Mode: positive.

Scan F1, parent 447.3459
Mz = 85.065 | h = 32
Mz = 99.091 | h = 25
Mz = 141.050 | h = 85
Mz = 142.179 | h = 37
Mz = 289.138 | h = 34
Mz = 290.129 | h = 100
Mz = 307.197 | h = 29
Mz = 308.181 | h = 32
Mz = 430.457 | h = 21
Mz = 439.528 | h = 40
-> Ion formula probably C28H47O4+. Some main peaks are unassigned, so the spectrum may be mixed. It comes off at 8.1 min.

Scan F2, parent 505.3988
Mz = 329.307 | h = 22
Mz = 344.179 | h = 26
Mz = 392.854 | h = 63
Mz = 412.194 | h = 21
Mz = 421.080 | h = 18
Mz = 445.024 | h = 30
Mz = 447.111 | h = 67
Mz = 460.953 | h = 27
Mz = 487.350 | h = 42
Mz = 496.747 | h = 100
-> No annotation. It comes off at 7.8 min.

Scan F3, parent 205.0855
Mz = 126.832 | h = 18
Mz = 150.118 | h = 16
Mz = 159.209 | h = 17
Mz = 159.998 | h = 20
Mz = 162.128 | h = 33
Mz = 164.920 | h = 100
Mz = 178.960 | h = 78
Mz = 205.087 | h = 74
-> Ion formula probably C12H13O3+. It comes off at 9.2 min.

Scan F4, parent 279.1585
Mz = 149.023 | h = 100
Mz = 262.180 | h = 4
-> C16H23O4+; most likely C16H22O4 as [M+H]+. No structure assigned. Confidence 0.98. It comes off at 7.5 min.
Ranked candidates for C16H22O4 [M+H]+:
  Dibutyl phthalate, CCCCOC(=O)c1ccccc1C(=O)OCCCC (30%)
  Diisobutyl phthalate, CC(C)COC(=O)c1ccccc1C(=O)OCC(C)C (11%)
  MEHP, CCCCC(CC)COC(=O)c1ccccc1C(=O)O (7%)
  Octyl hydrogen phthalate, CCCCCCCCOC(=O)c1ccccc1C(=O)O (5%)
  none of these (47%)
Annotated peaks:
  149.023 C8H5O3+

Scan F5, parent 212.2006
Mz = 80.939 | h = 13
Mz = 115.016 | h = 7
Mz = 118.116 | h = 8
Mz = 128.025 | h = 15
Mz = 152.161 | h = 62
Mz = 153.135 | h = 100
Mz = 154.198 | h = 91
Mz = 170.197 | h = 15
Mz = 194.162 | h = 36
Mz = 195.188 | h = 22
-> Ion formula probably C13H26NO+. Some main peaks are unassigned, so the spectrum may be mixed. It comes off at 8.9 min.

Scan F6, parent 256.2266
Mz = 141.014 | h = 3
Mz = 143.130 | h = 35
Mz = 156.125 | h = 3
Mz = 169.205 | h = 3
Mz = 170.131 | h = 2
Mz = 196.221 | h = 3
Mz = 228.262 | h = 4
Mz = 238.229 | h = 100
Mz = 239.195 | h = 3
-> Ion formula probably C15H30NO2+. Some main peaks are unassigned, so the spectrum may be mixed. It comes off at 7.7 min.

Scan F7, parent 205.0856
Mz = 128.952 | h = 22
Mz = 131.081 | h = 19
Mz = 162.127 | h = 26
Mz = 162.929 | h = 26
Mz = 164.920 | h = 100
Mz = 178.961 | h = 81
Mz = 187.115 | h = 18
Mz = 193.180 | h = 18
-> Likely inorganic or metal-containing ion. Confidence 0.80. It comes off at 7.3 min.

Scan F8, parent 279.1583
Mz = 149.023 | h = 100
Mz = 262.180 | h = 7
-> C16H23O4+; most likely C16H22O4 as [M+H]+. No structure assigned. Confidence 0.98. It comes off at 8.6 min.
Ranked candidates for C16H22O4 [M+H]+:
  Dibutyl phthalate, CCCCOC(=O)c1ccccc1C(=O)OCCCC (30%)
  Diisobutyl phthalate, CC(C)COC(=O)c1ccccc1C(=O)OCC(C)C (11%)
  MEHP, CCCCC(CC)COC(=O)c1ccccc1C(=O)O (7%)
  Octyl hydrogen phthalate, CCCCCCCCOC(=O)c1ccccc1C(=O)O (5%)
  none of these (47%)
Annotated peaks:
  149.023 C8H5O3+

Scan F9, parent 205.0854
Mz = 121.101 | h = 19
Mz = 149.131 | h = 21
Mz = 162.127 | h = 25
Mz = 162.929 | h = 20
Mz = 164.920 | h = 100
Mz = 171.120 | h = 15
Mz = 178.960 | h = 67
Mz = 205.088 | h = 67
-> Likely inorganic or metal-containing ion. Confidence 0.80. It comes off at 7.9 min.

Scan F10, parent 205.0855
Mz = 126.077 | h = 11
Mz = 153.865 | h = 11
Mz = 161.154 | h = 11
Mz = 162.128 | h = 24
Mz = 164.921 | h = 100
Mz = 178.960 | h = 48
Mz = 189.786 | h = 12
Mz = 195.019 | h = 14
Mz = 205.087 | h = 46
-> Likely inorganic or metal-containing ion. A better scan would help confirm this. Confidence 0.76. It comes off at 8.4 min.

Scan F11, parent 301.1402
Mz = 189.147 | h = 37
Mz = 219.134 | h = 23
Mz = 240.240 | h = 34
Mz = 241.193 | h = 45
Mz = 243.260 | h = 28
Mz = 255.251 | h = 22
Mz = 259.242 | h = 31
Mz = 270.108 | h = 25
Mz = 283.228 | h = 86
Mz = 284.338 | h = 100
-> The ion is C16H22NaO4+. This ion alone may not settle the call. Some main peaks are unassigned, so the spectrum may be mixed. It comes off at 8.2 min.

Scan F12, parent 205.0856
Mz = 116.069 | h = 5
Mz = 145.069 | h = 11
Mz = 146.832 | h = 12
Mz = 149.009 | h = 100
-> Ion formula probably C12H13O3+. A better scan would help confirm this. Some main peaks are unassigned, so the spectrum may be mixed. It comes off at 8.8 min.

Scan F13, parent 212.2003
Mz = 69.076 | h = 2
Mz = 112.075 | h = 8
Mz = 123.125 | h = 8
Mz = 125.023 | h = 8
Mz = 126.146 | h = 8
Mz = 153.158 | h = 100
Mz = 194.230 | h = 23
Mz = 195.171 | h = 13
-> Ion formula probably C13H26NO+. Some main peaks are unassigned, so the spectrum may be mixed. It comes off at 8.0 min.

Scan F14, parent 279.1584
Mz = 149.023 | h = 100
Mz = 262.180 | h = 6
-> C16H23O4+; most likely C16H22O4 as [M+H]+. No structure assigned. Confidence 0.98. It comes off at 7.7 min.
Ranked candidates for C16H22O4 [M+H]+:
  Dibutyl phthalate, CCCCOC(=O)c1ccccc1C(=O)OCCCC (30%)
  Diisobutyl phthalate, CC(C)COC(=O)c1ccccc1C(=O)OCC(C)C (11%)
  MEHP, CCCCC(CC)COC(=O)c1ccccc1C(=O)O (7%)
  Octyl hydrogen phthalate, CCCCCCCCOC(=O)c1ccccc1C(=O)O (5%)
  none of these (47%)
Annotated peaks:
  149.023 C8H5O3+

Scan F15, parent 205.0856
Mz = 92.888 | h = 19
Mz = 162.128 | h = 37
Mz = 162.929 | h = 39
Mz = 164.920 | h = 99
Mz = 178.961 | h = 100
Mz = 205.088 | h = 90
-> Ion formula probably C12H13O3+. A better scan would help confirm this. It comes off at 7.5 min.

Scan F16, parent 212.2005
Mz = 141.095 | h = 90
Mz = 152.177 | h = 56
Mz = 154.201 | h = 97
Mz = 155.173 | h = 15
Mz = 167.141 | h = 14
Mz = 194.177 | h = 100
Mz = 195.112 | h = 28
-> Ion formula probably C13H26NO+. Some main peaks are unassigned, so the spectrum may be mixed. It comes off at 8.2 min.

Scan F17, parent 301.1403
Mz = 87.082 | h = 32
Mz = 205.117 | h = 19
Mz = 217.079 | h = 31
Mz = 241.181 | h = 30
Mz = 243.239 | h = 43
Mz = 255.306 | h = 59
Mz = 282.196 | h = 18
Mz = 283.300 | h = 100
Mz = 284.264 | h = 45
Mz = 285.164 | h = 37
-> The ion is C16H22NaO4+. This ion alone may not settle the call. Some main peaks are unassigned, so the spectrum may be mixed. It comes off at 7.4 min.

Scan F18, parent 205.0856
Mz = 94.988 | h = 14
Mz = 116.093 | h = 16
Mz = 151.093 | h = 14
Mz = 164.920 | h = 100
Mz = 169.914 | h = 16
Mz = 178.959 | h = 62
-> Likely inorganic or metal-containing ion. A better scan would help confirm this. Confidence 0.74. It comes off at 8.8 min.

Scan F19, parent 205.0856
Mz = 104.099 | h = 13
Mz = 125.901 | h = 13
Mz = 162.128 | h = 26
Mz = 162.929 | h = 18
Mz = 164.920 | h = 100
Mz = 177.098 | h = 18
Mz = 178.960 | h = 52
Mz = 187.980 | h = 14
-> Likely inorganic or metal-containing ion. Confidence 0.80. It comes off at 9.0 min.

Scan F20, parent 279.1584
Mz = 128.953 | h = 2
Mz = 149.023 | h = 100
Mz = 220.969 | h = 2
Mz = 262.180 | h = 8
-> C16H23O4+; most likely C16H22O4 as [M+H]+. No structure assigned. Confidence 0.98. It comes off at 9.0 min.
Ranked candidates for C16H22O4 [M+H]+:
  Dibutyl phthalate, CCCCOC(=O)c1ccccc1C(=O)OCCCC (30%)
  Diisobutyl phthalate, CC(C)COC(=O)c1ccccc1C(=O)OCC(C)C (11%)
  MEHP, CCCCC(CC)COC(=O)c1ccccc1C(=O)O (7%)
  Octyl hydrogen phthalate, CCCCCCCCOC(=O)c1ccccc1C(=O)O (5%)
  none of these (47%)
Annotated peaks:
  149.023 C8H5O3+

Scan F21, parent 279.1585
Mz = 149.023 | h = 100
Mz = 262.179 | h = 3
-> C16H23O4+; most likely C16H22O4 as [M+H]+. No structure assigned. Confidence 0.98. It comes off at 7.3 min.
Ranked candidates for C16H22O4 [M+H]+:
  Dibutyl phthalate, CCCCOC(=O)c1ccccc1C(=O)OCCCC (30%)
  Diisobutyl phthalate, CC(C)COC(=O)c1ccccc1C(=O)OCC(C)C (11%)
  MEHP, CCCCC(CC)COC(=O)c1ccccc1C(=O)O (7%)
  Octyl hydrogen phthalate, CCCCCCCCOC(=O)c1ccccc1C(=O)O (5%)
  none of these (47%)
Annotated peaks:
  149.023 C8H5O3+

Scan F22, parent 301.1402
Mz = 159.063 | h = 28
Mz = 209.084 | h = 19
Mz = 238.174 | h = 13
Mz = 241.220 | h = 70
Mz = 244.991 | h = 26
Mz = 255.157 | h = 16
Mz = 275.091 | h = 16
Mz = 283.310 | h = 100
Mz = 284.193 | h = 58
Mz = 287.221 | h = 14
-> Ion formula probably C16H22NaO4+. A better scan would help confirm this. Some main peaks are unassigned, so the spectrum may be mixed. It comes off at 9.3 min.

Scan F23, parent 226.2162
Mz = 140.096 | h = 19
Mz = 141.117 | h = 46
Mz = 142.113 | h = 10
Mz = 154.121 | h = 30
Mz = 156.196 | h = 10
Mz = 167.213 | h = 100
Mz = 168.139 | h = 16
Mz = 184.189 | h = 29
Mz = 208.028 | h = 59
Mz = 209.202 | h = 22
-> Ion formula probably C14H28NO+. A better scan would help confirm this. Some main peaks are unassigned, so the spectrum may be mixed. It comes off at 8.5 min.

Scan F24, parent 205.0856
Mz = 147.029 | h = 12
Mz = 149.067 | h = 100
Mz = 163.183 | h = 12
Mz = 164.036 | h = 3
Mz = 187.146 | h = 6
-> Ion formula probably C12H13O3+. A better scan would help confirm this. Some main peaks are unassigned, so the spectrum may be mixed. It comes off at 9.5 min.

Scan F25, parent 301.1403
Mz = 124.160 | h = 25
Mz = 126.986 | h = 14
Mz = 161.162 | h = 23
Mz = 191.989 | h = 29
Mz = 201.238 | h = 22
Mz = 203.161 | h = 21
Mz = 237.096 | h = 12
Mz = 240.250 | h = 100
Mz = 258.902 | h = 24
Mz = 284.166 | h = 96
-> Ion formula probably C16H22NaO4+. A better scan would help confirm this. Some main peaks are unassigned, so the spectrum may be mixed. It comes off at 9.1 min.

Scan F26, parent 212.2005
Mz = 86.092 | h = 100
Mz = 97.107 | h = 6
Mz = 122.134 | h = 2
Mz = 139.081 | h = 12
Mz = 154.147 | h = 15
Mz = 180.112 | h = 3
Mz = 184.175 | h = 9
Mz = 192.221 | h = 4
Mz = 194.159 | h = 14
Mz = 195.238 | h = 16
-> Ion formula probably C13H26NO+. Some main peaks are unassigned, so the spectrum may be mixed. It comes off at 7.2 min.

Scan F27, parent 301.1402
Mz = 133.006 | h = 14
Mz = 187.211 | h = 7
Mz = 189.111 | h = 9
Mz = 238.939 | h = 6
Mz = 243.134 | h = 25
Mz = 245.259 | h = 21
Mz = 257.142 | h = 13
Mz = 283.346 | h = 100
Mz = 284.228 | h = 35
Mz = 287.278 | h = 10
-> The ion is C16H22NaO4+. This ion alone may not settle the call. Some main peaks are unassigned, so the spectrum may be mixed. It comes off at 7.8 min.

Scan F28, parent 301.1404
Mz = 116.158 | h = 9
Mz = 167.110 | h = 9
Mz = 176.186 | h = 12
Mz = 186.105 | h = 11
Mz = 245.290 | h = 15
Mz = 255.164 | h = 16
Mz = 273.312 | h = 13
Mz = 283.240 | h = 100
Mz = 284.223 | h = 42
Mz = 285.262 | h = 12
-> The ion is C16H22NaO4+. This ion alone may not settle the call. Some main peaks are unassigned, so the spectrum may be mixed. It comes off at 7.6 min.

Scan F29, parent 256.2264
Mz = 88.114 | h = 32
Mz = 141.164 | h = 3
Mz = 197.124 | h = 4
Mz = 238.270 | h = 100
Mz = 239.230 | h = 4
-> Ion formula probably C15H30NO2+. Some main peaks are unassigned, so the spectrum may be mixed. It comes off at 7.3 min.

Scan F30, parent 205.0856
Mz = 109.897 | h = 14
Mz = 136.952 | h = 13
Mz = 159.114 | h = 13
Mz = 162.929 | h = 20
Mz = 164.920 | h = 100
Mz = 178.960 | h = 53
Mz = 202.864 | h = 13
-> Likely inorganic or metal-containing ion. Confidence 0.80. It comes off at 8.2 min.

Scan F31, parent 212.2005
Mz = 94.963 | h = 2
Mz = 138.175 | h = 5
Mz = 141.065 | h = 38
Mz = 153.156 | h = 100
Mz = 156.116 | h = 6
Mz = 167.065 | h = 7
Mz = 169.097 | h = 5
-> Ion formula probably C13H26NO+. Some main peaks are unassigned, so the spectrum may be mixed. It comes off at 8.4 min.

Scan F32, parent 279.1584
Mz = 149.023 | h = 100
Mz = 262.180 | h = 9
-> [M+H]+ of C16H22O4; a weak lead is Dibutyl phthalate, CCCCOC(=O)c1ccccc1C(=O)OCCCC or something close to it. Confidence 0.51. It comes off at 8.1 min.
Ranked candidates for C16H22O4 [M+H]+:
  Dibutyl phthalate, CCCCOC(=O)c1ccccc1C(=O)OCCCC (51%)
  Diisobutyl phthalate, CC(C)COC(=O)c1ccccc1C(=O)OCC(C)C (7%)
  MEHP, CCCCC(CC)COC(=O)c1ccccc1C(=O)O (5%)
  none of these (37%)
Annotated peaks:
  149.023 C8H5O3+

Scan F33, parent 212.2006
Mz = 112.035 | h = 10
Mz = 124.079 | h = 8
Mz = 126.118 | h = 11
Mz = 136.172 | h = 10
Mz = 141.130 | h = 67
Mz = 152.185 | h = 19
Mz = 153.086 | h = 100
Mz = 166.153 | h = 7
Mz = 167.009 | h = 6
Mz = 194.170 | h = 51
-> Ion formula probably C13H26NO+. A better scan would help confirm this. Some main peaks are unassigned, so the spectrum may be mixed. It comes off at 7.6 min.

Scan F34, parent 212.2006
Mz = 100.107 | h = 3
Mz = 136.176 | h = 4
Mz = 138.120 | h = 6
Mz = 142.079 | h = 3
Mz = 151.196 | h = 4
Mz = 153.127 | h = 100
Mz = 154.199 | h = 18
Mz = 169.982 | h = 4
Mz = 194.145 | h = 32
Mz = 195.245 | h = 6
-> Ion formula probably C13H26NO+. Confidence 0.87. It comes off at 9.1 min.
Annotated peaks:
  153.127 C10H17O+

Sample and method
Mass spectrometer: LTQ Velos ETD
Run type: blank
Method: LC-MS/MS lipidomics, positive mode
Project: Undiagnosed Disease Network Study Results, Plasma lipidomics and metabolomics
